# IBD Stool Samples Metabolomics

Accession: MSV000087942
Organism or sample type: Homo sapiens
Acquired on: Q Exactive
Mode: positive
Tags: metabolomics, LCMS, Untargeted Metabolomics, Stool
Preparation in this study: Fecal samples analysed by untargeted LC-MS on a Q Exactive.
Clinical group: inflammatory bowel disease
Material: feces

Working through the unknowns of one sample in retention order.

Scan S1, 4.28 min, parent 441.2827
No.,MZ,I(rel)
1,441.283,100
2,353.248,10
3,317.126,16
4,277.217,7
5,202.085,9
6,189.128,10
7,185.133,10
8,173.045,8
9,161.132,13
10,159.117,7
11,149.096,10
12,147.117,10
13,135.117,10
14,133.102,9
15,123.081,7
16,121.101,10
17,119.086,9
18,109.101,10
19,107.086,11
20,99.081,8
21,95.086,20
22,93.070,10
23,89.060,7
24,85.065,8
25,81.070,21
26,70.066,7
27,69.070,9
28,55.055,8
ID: Low-mass fragments fit 161.132 C12H17+, 159.117 C12H15+, 149.096 C10H13O+, 147.117 C11H15+, 135.117 C10H15+, 133.102 C10H13+, 123.081 C8H11O+, 121.101 C9H13+, 119.086 C9H11+, 109.101 C8H13+, 107.086 C8H11+, 99.081 C6H11O+, 95.086 C7H11+, 93.070 C7H9+, 89.060 C4H9O2+, 85.065 C5H9O+, 81.070 C6H9+, 70.066 C4H8N+, 69.070 C5H9+, 55.055 C4H7+. Possible markers: 89.060 (polyethylene glycol unit), 70.066 (proline immonium).

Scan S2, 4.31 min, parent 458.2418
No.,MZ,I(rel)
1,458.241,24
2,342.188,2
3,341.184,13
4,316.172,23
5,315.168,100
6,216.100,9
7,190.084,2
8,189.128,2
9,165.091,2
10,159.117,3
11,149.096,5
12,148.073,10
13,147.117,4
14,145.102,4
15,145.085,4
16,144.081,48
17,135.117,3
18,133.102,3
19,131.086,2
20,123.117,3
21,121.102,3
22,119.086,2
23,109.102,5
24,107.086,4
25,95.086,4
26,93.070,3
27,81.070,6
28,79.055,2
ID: Low-mass fragments fit 149.096 C10H13O+, 144.081 C10H10N+, 109.102 C8H13+, 81.070 C6H9+.

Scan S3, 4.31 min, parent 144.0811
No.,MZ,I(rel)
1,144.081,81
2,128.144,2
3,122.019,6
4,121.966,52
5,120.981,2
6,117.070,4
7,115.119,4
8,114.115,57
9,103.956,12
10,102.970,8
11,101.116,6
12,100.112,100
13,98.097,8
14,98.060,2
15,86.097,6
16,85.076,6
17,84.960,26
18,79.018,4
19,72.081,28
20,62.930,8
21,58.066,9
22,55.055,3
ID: Tentative composition C10H10N+. This spectrum alone may not be enough to confirm it. Much of the strong signal is not assigned to this ion.

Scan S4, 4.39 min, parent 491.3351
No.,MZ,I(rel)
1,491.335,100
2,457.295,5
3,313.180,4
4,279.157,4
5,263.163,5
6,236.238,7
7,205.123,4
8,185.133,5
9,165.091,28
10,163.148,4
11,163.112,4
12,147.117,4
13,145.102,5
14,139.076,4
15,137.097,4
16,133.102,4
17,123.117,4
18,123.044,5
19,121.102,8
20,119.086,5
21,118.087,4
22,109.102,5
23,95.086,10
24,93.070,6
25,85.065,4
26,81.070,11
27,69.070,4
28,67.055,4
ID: Low-mass fragments fit 163.148 C12H19+, 163.112 C11H15O+, 147.117 C11H15+, 145.102 C11H13+, 137.097 C9H13O+, 133.102 C10H13+, 123.117 C9H15+, 123.044 C7H7O2+, 121.102 C9H13+, 119.086 C9H11+, 118.087 C5H12NO2+, 109.102 C8H13+, 95.086 C7H11+, 93.070 C7H9+, 85.065 C5H9O+, 81.070 C6H9+, 69.070 C5H9+, 67.055 C5H7+.

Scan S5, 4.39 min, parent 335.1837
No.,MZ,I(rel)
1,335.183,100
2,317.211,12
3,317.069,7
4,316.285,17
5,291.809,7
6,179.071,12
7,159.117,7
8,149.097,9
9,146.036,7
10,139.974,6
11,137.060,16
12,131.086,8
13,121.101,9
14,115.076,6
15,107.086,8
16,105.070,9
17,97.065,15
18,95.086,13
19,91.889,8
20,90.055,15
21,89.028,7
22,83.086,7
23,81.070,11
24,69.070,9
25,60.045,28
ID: Ion C17H28NaO5+, likely [M+Na]+ of C17H28O5; structure open. This ion alone may not settle the call.
Fragment ions: 69.070 C5H9+ | 81.070 C6H9+ | 83.086 C6H11+ | 95.086 C7H11+ | 97.065 C6H9O+ | 105.070 C8H9+ | 107.086 C8H11+ | 115.076 C6H11O2+ | 121.101 C9H13+ | 131.086 C10H11+ | 137.060 C8H9O2+ | 146.036 C9H6O2+• | 149.097 C10H13O+ | 159.117 C12H15+ | 179.071 C10H11O3+ | 335.183 C17H28NaO5+ precursor

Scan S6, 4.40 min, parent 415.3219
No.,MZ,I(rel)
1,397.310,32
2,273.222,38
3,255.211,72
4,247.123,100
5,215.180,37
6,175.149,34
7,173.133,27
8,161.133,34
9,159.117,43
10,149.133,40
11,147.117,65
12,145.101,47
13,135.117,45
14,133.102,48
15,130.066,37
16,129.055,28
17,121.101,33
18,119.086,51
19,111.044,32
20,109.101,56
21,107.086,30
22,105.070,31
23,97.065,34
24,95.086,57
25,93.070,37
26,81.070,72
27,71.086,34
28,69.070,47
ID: Low-mass fragments fit 173.133 C13H17+, 161.133 C12H17+, 159.117 C12H15+, 149.133 C11H17+, 147.117 C11H15+, 145.101 C11H13+, 135.117 C10H15+, 133.102 C10H13+, 130.066 C9H8N+, 129.055 C6H9O3+, 121.101 C9H13+, 119.086 C9H11+, 111.044 C6H7O2+, 109.101 C8H13+, 107.086 C8H11+, 105.070 C8H9+, 97.065 C6H9O+, 95.086 C7H11+, 93.070 C7H9+, 81.070 C6H9+, 71.086 C5H11+, 69.070 C5H9+. Possible markers: 130.066 (indole methylene).

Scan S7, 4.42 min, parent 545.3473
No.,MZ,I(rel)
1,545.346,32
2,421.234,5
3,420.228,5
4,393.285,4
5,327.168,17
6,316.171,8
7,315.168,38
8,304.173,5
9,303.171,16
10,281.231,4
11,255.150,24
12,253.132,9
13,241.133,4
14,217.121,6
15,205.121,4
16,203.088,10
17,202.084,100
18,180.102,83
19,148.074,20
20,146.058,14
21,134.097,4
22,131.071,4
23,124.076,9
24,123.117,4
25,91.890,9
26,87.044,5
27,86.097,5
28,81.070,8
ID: Low-mass fragments fit 124.076 C7H10NO+, 87.044 C4H7O2+, 86.097 C5H12N+, 81.070 C6H9+.

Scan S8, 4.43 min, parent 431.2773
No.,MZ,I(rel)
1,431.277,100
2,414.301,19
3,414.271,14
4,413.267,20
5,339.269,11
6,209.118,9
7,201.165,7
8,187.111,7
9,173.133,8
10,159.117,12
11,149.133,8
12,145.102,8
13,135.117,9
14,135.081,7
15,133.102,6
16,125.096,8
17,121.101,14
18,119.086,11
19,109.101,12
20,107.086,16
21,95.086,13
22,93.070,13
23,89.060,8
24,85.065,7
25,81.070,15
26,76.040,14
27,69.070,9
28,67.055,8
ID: Tentative composition C24H40NaO5+.
Fragment ions: 67.055 C5H7+ | 69.070 C5H9+ | 81.070 C6H9+ | 85.065 C5H9O+ | 93.070 C7H9+ | 95.086 C7H11+ | 107.086 C8H11+ | 109.101 C8H13+ | 119.086 C9H11+ | 121.101 C9H13+ | 125.096 C8H13O+ | 133.102 C10H13+ | 135.081 C9H11O+ | 135.117 C10H15+ | 145.102 C11H13+ | 149.133 C11H17+ | 159.117 C12H15+ | 173.133 C13H17+ | 187.111 C13H15O+ | 201.165 C15H21+ | 209.118 C12H17O3+ | 339.269 C24H35O+ loss of H5NaO4 | 413.267 C24H38NaO4+ loss of H2O | 431.277 C24H40NaO5+ precursor

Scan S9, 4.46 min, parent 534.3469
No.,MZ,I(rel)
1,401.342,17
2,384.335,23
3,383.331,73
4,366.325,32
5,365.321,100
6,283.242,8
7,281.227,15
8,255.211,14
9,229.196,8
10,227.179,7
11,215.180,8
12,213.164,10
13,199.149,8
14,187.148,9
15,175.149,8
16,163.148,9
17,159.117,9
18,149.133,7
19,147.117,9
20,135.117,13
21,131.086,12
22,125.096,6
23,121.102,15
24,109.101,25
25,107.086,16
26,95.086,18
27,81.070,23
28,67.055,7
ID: Tentative composition C27H52NO7S+. A better scan would help confirm this.

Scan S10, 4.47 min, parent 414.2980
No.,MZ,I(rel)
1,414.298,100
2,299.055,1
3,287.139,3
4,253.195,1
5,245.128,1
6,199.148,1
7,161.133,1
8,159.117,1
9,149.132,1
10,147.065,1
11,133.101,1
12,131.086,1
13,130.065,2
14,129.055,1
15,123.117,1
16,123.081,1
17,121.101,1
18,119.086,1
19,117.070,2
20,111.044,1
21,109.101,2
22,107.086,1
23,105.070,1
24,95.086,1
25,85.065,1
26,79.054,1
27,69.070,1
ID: Composition C24H41NNaO3+; not identified further. Class: Steroids and steroid derivatives. This ion alone may not settle the call.
Fragment ions: 69.070 C5H9+ | 79.054 C6H7+ | 85.065 C5H9O+ | 95.086 C7H11+ | 105.070 C8H9+ | 107.086 C8H11+ | 109.101 C8H13+ | 111.044 C6H7O2+ | 117.070 C9H9+ | 119.086 C9H11+ | 121.101 C9H13+ | 123.081 C8H11O+ | 123.117 C9H15+ | 129.055 C6H9O3+ | 130.065 C9H8N+ | 131.086 C10H11+ | 133.101 C10H13+ | 149.132 C11H17+ | 159.117 C12H15+ | 161.133 C12H17+ | 199.148 C15H19+ | 414.298 C24H41NNaO3+ precursor

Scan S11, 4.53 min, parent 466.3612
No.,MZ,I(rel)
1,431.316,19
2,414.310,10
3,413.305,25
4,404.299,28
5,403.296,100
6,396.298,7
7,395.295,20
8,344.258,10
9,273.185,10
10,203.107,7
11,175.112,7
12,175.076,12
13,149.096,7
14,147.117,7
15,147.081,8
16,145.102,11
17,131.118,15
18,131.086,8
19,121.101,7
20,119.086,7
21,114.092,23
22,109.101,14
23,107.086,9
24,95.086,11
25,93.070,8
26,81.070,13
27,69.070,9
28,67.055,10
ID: Low-mass fragments fit 149.096 C10H13O+, 147.117 C11H15+, 145.102 C11H13+, 131.118 C6H15N2O+, 131.086 C10H11+, 121.101 C9H13+, 119.086 C9H11+, 114.092 C6H12NO+, 109.101 C8H13+, 107.086 C8H11+, 95.086 C7H11+, 93.070 C7H9+, 81.070 C6H9+, 69.070 C5H9+, 67.055 C5H7+.

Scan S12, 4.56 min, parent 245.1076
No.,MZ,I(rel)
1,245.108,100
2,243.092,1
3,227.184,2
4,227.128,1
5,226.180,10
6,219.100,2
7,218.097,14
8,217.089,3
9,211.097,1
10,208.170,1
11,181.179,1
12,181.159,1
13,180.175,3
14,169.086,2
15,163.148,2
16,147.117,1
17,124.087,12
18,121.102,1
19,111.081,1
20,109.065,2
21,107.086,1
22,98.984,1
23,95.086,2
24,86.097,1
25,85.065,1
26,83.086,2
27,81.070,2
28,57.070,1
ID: Tentative composition C17H13N2+. This spectrum alone may not be enough to confirm it.

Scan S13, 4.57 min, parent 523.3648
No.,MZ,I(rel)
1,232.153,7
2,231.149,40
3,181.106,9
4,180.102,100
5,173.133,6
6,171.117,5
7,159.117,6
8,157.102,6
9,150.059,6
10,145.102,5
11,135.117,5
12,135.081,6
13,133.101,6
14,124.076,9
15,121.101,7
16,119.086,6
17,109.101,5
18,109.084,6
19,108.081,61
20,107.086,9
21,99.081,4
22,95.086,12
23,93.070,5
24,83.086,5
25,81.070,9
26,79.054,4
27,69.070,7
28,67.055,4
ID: Low-mass fragments fit 173.133 C13H17+, 159.117 C12H15+, 157.102 C12H13+, 145.102 C11H13+, 135.081 C9H11O+, 133.101 C10H13+, 124.076 C7H10NO+, 121.101 C9H13+, 119.086 C9H11+, 108.081 C7H10N+, 107.086 C8H11+, 95.086 C7H11+, 83.086 C6H11+, 81.070 C6H9+, 69.070 C5H9+. Ranked ion formulas (unconfirmed): C31H47N4O3+, score 0.08.

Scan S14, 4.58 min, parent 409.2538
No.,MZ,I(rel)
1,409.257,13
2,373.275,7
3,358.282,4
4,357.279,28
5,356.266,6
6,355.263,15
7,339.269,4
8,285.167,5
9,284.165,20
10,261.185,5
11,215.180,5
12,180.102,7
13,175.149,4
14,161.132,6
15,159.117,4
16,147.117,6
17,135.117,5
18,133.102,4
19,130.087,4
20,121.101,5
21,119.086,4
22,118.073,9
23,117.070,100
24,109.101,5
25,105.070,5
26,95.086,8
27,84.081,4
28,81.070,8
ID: Low-mass fragments fit 161.132 C12H17+, 147.117 C11H15+, 121.101 C9H13+, 117.070 C9H9+, 109.101 C8H13+, 95.086 C7H11+, 81.070 C6H9+.

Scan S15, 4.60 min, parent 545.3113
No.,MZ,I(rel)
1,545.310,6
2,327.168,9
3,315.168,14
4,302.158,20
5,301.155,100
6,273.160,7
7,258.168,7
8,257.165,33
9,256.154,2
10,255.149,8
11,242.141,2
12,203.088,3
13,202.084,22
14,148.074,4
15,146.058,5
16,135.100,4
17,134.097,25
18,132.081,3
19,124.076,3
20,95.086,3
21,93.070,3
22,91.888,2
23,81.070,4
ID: Tentative composition C32H41N4O4+. Class: Tetrapyrroles and derivatives.
Chance of each structure for C32H40N4O4 [M+H]+: CCC1=C(C)C(=O)NC1=Cc1[nH]c(Cc2[nH]c(C=C3NC(=O)C(C)=C3CC)c(C)c2CCC(=O)O)c(CC)c1C: 0.11 | CCC1=C(C)C(=O)NC1=Cc1[nH]c(Cc2[nH]c(C=C3NC(=O)C(C)=C3CC)c(CCC(=O)O)c2C)c(CC)c1C: 0.03 | none of these: 0.86
Fragment ions: 134.097 C9H12N+ | 202.084 C10H10N4O+• | 255.149 C16H19N2O+ | 257.165 C16H21N2O+ | 273.160 C16H21N2O2+ | 301.155 C17H21N2O3+ | 545.310 C32H41N4O4+ precursor

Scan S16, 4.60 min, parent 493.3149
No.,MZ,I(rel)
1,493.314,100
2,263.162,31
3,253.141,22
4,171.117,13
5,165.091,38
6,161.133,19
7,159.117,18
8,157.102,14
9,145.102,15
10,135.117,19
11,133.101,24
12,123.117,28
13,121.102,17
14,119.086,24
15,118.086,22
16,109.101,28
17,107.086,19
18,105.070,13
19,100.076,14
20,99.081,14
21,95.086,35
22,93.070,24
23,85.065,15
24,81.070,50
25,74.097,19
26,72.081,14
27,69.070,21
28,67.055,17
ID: Low-mass fragments fit 171.117 C13H15+, 161.133 C12H17+, 159.117 C12H15+, 157.102 C12H13+, 145.102 C11H13+, 135.117 C10H15+, 133.101 C10H13+, 123.117 C9H15+, 121.102 C9H13+, 119.086 C9H11+, 118.086 C5H12NO2+, 109.101 C8H13+, 107.086 C8H11+, 105.070 C8H9+, 100.076 C5H10NO+, 99.081 C6H11O+, 95.086 C7H11+, 93.070 C7H9+, 85.065 C5H9O+, 81.070 C6H9+, 74.097 C4H12N+, 72.081 C4H10N+, 69.070 C5H9+, 67.055 C5H7+.

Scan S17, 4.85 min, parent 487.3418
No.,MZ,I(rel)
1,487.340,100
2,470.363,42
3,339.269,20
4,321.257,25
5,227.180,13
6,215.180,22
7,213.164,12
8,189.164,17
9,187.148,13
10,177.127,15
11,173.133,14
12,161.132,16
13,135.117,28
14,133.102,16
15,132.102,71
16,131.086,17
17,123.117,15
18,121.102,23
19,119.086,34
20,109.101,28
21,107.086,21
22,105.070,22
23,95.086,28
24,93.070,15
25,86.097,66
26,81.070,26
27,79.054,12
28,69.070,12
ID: Low-mass fragments fit 173.133 C13H17+, 161.132 C12H17+, 135.117 C10H15+, 133.102 C10H13+, 132.102 C6H14NO2+, 131.086 C10H11+, 123.117 C9H15+, 121.102 C9H13+, 119.086 C9H11+, 109.101 C8H13+, 107.086 C8H11+, 105.070 C8H9+, 95.086 C7H11+, 93.070 C7H9+, 86.097 C5H12N+, 81.070 C6H9+, 79.054 C6H7+, 69.070 C5H9+. Possible markers: 86.097 (leucine or isoleucine immonium).

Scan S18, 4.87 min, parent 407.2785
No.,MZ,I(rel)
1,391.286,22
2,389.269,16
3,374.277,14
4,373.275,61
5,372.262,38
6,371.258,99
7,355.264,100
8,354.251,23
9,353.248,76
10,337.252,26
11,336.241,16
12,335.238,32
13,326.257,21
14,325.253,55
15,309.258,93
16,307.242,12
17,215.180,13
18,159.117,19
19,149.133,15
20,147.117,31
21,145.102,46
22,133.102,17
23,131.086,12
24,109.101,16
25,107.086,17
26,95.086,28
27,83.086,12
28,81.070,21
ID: Composition C24H39O5+; not identified further. Class: Steroids and steroid derivatives.
Fragment ions: 81.070 C6H9+ | 83.086 C6H11+ | 95.086 C7H11+ | 107.086 C8H11+ | 109.101 C8H13+ | 131.086 C10H11+ | 133.102 C10H13+ | 145.102 C11H13+ | 147.117 C11H15+ | 149.133 C11H17+ | 159.117 C12H15+ | 215.180 C16H23+ | 307.242 C23H31+ | 309.258 C23H33+ loss of CH6O5 | 325.253 C23H33O+ loss of CH6O4 | 335.238 C24H31O+ loss of H8O4 | 353.248 C24H33O2+ loss of 3 H2O | 371.258 C24H35O3+ loss of 2 H2O | 389.269 C24H37O4+ loss of H2O

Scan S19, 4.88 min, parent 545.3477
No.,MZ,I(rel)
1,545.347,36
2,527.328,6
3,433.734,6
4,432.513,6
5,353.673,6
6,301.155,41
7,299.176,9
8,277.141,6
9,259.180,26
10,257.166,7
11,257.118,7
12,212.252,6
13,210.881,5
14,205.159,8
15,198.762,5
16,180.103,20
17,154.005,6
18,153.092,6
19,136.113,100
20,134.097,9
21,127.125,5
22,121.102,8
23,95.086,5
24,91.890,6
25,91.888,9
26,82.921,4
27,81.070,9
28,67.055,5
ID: Tentative composition C32H49O7+. This ion alone may not settle the call. Much of the strong signal is not assigned to this ion.
